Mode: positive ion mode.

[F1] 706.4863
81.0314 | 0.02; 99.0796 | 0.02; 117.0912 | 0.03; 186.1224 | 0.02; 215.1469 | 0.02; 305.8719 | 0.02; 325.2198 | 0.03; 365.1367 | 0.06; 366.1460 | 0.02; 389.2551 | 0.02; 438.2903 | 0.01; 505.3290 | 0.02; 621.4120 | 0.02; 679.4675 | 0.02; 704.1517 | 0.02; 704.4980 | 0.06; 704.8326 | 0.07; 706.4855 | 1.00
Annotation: By mass alone: 117.0912 C6H13O2+. Retention 632 s.

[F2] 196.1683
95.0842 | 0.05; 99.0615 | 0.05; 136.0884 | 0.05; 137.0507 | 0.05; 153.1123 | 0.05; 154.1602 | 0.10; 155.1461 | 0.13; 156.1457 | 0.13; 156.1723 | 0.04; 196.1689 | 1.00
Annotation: Composition C12H22NO+; not identified further. A better scan would help confirm this. Retention 659 s.

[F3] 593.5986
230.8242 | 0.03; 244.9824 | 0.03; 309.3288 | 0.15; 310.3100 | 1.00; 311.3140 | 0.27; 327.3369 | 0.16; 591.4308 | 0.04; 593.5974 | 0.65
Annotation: Tentatively CCCCCCCCCCCCCCCCCC(=O)NCCNC(=O)CCCCCCCCCCCCCCCCC or a related isomer (C38H76N2O2, [M+H]+). A better scan would help confirm this. Retention 651 s.
Ranked candidates for C38H76N2O2 [M+H]+: 0.62 CCCCCCCCCCCCCCCCCC(=O)NCCNC(=O)CCCCCCCCCCCCCCCCC; 0.07 CC(C)CCCCCCCCCCCCCCC(=O)NCCNC(=O)CCCCCCCCCCCCCCC(C)C; 0.31 something else

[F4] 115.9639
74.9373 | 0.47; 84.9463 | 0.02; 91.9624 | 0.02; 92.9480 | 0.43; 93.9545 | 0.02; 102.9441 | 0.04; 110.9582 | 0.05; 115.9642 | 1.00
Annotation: Reads as inorganic or metal-containing ion. Retention 663 s.

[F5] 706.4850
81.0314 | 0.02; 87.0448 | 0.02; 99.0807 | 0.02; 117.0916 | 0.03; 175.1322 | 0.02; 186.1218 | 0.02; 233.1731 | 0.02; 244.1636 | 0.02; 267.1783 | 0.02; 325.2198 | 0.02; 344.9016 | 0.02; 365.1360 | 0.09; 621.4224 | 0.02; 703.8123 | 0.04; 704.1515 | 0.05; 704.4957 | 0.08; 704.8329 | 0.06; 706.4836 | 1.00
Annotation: By mass alone: 117.0916 C6H13O2+, 99.0807 C6H11O+, 87.0448 C4H7O2+. Retention 630 s.

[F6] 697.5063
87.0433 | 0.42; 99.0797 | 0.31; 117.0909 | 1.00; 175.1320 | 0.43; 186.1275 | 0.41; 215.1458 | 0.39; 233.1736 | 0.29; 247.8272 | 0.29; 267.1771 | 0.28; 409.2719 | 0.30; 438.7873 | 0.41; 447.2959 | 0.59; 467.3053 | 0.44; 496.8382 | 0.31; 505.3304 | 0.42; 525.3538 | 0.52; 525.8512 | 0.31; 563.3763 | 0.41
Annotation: By mass alone: 117.0909 C6H13O2+, 87.0433 C4H7O2+. Retention 633 s.

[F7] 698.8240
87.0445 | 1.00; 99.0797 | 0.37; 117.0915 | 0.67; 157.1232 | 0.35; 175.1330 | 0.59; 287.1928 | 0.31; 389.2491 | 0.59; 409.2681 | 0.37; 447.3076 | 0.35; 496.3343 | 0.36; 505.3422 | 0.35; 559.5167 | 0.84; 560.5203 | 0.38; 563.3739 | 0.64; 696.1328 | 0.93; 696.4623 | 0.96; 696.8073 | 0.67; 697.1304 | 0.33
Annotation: By mass alone: 117.0915 C6H13O2+, 87.0445 C4H7O2+. Retention 629 s.

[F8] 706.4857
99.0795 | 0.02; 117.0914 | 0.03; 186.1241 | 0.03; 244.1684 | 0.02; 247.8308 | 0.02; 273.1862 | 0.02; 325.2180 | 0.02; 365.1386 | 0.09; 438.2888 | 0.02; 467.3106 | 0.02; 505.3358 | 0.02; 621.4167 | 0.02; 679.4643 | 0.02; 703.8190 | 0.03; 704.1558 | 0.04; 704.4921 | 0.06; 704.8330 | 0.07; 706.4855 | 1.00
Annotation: By mass alone: 117.0914 C6H13O2+. Retention 631 s.

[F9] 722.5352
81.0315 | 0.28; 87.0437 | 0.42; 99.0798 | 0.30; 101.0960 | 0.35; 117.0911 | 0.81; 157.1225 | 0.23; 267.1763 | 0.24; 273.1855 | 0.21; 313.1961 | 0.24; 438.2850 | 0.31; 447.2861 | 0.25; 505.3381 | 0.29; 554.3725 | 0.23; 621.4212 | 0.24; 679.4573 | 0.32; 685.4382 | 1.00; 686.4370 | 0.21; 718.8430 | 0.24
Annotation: By mass alone: 157.1225 C9H17O2+, 117.0911 C6H13O2+, 87.0437 C4H7O2+. Retention 647 s.

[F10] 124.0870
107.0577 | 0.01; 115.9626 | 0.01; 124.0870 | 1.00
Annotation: Composition C6H10N3+; not identified further. A better scan would help confirm this. Retention 657 s.

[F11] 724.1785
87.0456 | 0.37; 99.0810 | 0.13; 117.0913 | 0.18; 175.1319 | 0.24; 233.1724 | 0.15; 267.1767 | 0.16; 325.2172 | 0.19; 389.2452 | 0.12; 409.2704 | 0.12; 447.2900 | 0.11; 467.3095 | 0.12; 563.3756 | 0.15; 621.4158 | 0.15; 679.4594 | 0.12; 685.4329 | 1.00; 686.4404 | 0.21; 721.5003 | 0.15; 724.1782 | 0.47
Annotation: By mass alone: 117.0913 C6H13O2+, 99.0810 C6H11O+. Retention 647 s.

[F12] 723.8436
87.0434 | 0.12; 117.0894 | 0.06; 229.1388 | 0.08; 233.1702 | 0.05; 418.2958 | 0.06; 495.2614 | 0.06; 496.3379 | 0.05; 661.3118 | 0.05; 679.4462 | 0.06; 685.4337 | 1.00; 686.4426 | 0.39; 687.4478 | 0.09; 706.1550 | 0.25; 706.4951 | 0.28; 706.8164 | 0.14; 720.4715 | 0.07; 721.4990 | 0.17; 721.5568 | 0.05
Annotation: Neutral losses: NH3 to 706.8164. By mass alone: 87.0434 C4H7O2+. Retention 638 s.

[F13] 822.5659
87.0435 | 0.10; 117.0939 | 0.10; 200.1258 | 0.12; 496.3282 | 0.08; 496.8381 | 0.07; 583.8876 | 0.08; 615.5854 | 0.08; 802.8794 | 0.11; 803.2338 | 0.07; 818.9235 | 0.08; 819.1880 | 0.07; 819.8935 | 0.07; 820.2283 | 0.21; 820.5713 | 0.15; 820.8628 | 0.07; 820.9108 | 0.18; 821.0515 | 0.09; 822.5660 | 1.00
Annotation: By mass alone: 87.0435 C4H7O2+. Retention 649 s.

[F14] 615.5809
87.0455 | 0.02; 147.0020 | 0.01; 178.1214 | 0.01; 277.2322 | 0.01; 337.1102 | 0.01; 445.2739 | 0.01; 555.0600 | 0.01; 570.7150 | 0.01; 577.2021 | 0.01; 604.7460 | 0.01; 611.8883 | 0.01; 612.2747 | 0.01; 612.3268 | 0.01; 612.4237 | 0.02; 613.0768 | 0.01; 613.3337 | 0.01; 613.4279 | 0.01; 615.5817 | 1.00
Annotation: Best ion formula, uncertain: C38H76N2NaO2+. This ion alone may not settle the call. Retention 650 s.

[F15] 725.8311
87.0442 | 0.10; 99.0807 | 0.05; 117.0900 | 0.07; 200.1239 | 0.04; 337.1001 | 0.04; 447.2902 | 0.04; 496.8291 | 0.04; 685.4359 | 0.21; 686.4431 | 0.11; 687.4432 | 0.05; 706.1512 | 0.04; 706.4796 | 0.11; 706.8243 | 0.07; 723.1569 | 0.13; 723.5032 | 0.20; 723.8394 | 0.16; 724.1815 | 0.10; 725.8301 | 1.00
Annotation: By mass alone: 99.0807 C6H11O+, 87.0442 C4H7O2+. Retention 644 s.

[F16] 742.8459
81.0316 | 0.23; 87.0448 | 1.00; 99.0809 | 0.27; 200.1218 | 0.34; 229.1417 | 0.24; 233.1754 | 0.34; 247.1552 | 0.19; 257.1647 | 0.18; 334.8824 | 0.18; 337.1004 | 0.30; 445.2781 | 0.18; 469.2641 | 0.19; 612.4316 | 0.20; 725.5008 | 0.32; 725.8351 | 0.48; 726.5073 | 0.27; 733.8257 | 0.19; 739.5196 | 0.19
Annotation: By mass alone: 99.0809 C6H11O+, 87.0448 C4H7O2+. Retention 656 s.

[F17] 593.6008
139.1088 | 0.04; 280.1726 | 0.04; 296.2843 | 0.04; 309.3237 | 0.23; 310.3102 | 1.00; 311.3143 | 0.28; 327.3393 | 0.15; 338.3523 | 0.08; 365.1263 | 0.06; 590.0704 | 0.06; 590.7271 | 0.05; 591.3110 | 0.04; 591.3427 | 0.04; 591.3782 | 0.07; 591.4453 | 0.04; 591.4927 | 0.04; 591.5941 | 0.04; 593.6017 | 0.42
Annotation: Tentatively CCCCCCCCCCCCCCCCCC(=O)NCCNC(=O)CCCCCCCCCCCCCCCCC or a related isomer (C38H76N2O2, [M+H]+). A better scan would help confirm this. Retention 650 s.
Ranked candidates for C38H76N2O2 [M+H]+: 0.65 CCCCCCCCCCCCCCCCCC(=O)NCCNC(=O)CCCCCCCCCCCCCCCCC; 0.06 CC(C)CCCCCCCCCCCCCCC(=O)NCCNC(=O)CCCCCCCCCCCCCCC(C)C; 0.29 something else

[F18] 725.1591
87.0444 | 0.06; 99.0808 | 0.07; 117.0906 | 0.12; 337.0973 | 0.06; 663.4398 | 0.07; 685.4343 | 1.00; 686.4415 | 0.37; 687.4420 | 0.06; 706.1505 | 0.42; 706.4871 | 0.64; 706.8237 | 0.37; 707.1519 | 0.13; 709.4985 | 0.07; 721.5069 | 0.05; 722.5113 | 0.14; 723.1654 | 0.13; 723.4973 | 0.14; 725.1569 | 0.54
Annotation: By mass alone: 99.0808 C6H11O+, 87.0444 C4H7O2+. Retention 636 s.

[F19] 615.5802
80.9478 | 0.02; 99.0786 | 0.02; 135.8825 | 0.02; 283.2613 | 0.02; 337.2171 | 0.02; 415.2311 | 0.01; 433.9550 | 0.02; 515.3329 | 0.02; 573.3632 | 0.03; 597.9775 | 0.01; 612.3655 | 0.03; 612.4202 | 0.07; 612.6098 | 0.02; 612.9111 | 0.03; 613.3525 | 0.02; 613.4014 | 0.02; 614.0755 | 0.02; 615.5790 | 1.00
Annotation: Best ion formula, uncertain: C38H76N2NaO2+. This ion alone may not settle the call. Retention 648 s.

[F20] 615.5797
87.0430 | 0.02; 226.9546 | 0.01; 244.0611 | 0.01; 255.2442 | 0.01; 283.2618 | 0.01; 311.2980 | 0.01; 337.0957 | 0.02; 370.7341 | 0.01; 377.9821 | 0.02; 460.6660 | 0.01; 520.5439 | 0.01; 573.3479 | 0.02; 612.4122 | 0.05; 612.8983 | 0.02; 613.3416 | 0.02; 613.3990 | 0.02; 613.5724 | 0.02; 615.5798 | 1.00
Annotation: Best ion formula, uncertain: C38H76N2NaO2+. This ion alone may not settle the call. Retention 649 s.

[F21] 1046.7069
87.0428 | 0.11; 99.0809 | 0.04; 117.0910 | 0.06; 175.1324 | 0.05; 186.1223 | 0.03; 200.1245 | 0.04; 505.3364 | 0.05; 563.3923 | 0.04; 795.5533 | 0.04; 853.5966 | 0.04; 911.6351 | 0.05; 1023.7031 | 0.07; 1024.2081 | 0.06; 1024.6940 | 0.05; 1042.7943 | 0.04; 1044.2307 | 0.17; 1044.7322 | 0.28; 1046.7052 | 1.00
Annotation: By mass alone: 117.0910 C6H13O2+, 99.0809 C6H11O+. Retention 630 s.

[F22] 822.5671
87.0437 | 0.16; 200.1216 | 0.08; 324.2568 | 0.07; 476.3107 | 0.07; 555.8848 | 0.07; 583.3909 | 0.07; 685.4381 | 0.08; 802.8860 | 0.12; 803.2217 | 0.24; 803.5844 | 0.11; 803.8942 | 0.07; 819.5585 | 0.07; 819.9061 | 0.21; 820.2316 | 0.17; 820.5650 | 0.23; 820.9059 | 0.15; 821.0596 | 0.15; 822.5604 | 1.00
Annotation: By mass alone: 87.0437 C4H7O2+. Retention 644 s.

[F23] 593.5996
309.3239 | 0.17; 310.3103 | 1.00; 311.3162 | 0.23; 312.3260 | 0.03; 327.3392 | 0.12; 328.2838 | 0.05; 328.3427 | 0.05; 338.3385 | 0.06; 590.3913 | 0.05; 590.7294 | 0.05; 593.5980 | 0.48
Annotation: Tentatively CCCCCCCCCCCCCCCCCC(=O)NCCNC(=O)CCCCCCCCCCCCCCCCC or a related isomer (C38H76N2O2, [M+H]+). A better scan would help confirm this. Retention 651 s.
Ranked candidates for C38H76N2O2 [M+H]+: 0.62 CCCCCCCCCCCCCCCCCC(=O)NCCNC(=O)CCCCCCCCCCCCCCCCC; 0.07 CC(C)CCCCCCCCCCCCCCC(=O)NCCNC(=O)CCCCCCCCCCCCCCC(C)C; 0.31 something else

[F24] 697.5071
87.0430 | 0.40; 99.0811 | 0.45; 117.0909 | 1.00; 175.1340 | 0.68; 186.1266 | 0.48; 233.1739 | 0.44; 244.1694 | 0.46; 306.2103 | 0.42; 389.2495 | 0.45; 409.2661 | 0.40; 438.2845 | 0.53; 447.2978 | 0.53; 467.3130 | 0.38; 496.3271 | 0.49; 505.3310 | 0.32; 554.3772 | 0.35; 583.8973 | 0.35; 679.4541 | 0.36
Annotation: By mass alone: 99.0811 C6H11O+, 87.0430 C4H7O2+. Retention 634 s.

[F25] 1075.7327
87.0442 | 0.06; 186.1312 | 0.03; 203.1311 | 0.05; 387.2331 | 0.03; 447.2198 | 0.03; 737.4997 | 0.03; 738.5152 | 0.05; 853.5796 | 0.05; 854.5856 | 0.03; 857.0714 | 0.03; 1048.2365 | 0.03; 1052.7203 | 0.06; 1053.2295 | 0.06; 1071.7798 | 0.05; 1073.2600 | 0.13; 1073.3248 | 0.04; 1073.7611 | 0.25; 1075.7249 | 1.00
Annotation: By mass alone: 87.0442 C4H7O2+. Retention 646 s.

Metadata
Species: Homo sapiens
MS platform: maXis
Material: feces
Project: Danone fermentation study
Accession: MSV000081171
